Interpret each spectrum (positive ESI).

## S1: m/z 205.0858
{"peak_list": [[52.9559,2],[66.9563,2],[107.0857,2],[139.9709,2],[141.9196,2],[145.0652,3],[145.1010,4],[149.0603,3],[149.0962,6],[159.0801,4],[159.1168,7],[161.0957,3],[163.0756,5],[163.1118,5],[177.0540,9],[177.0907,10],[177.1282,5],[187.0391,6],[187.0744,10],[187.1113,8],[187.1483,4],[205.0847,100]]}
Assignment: Best ion formula, uncertain: C12H13O3+. A better scan would help confirm this. Confidence 0.89. tR 15.9 min.
Fragment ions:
  107.0857 C8H11+ (loss of C4H2O3)
  145.0652 C10H9O+ (loss of C2H4O2)
  149.0962 C10H13O+ (loss of C2O2)
  159.0801 C11H11O+ (loss of CH2O2)
  161.0957 C11H13O+ (loss of CO2)
  163.0756 C10H11O2+ (loss of C2H2O)
  177.0540 C10H9O3+ (loss of C2H4)
  177.0907 C11H13O2+ (loss of CO)
  187.0744 C12H11O2+ (loss of H2O)
  205.0847 precursor

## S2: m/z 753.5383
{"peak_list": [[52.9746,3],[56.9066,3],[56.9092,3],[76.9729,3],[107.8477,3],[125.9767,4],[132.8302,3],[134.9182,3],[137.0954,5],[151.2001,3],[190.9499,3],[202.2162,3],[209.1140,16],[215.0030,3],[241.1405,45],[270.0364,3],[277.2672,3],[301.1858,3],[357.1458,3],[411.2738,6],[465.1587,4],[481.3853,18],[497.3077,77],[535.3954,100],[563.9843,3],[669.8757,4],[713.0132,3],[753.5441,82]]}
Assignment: Tentative formulas, best first: C41H79NaO8P+, score 0.59. The first would be C41H79O8P as [M+Na]+. Under C41H79NaO8P+: peaks explained: 481.3853 C27H54NaO5+, 241.1405 C11H22NaO4+, 209.1140 C10H18NaO3+, 137.0954 C9H13O+. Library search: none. tR 13.2 min.

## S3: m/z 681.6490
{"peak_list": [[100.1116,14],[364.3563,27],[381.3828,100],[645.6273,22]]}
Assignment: Tentatively CCCCCCC(O)CCCCCCCCCCC(=O)NCCCCCCNC(=O)CCCCCCCCCCC(O)CCCCCC or a related isomer (C42H84N2O4, [M+H]+). Likely class: Fatty Acyls. Confidence 0.59. tR 11.5 min.
Candidates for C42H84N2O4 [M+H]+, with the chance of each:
  CCCCCCC(O)CCCCCCCCCCC(=O)NCCCCCCNC(=O)CCCCCCCCCCC(O)CCCCCC, p=59%
  not listed, p=41%
Fragment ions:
  100.1116 C6H14N+
  364.3563 C24H46NO+
  381.3828 C24H49N2O+
  645.6273 C42H81N2O2+ (loss of 2 H2O)

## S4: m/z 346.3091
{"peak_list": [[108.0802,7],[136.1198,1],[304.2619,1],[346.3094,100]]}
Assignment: Ion C23H40NO+, likely [M+H]+ of C23H39NO; structure open. Likely class: Benzene and substituted derivatives. Confidence 0.74. tR 11.1 min.
Candidates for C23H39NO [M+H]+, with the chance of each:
  N-(4-methylphenyl)hexadecanamide, CCCCCCCCCCCCCCCC(=O)Nc1ccc(C)cc1, p=37%
  N-(2-methylphenyl)hexadecanamide, CCCCCCCCCCCCCCCC(=O)Nc1ccccc1C, p=3%
  not listed, p=60%
Fragment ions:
  108.0802 C7H10N+
  304.2619 C20H34NO+ (loss of C3H6)
  346.3094 precursor

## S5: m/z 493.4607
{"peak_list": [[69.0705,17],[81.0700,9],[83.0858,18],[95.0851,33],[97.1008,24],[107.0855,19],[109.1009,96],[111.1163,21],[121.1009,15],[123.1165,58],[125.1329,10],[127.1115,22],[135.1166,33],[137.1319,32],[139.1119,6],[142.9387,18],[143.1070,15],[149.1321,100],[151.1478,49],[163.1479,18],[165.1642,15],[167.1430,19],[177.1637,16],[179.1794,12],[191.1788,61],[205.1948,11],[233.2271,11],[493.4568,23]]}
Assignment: Tentative formulas, best first: C32H61O3+, score 0.66. Under C32H61O3+: assigned ions: 205.1948 C15H25+, 191.1788 C14H23+, 179.1794 C13H23+, 177.1637 C13H21+, 167.1430 C11H19O+, 165.1642 C12H21+, 163.1479 C12H19+, 151.1478 C11H19+, 149.1321 C11H17+, 143.1070 C8H15O2+, 139.1119 C9H15O+, 137.1319 C10H17+, 135.1166 C10H15+, 127.1115 C8H15O+, 125.1329 C9H17+, 123.1165 C9H15+, 121.1009 C9H13+, 111.1163 C8H15+, 109.1009 C8H13+, 107.0855 C8H11+, 97.1008 C7H13+, 95.0851 C7H11+, 83.0858 C6H11+, 81.0700 C6H9+, 69.0705 C5H9+. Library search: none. tR 11.9 min.

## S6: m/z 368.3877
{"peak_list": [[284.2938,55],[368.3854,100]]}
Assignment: Composition C24H50NO+; not identified further. A better scan would help confirm this. Confidence 0.97. tR 12.0 min.
Fragment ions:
  284.2938 C18H38NO+ (loss of C6H12)
  368.3854 precursor

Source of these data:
Source given for the study: environmental samples
MS platform: LTQ Orbitrap Elite
Material: sea spray aerosol on filter
Dataset: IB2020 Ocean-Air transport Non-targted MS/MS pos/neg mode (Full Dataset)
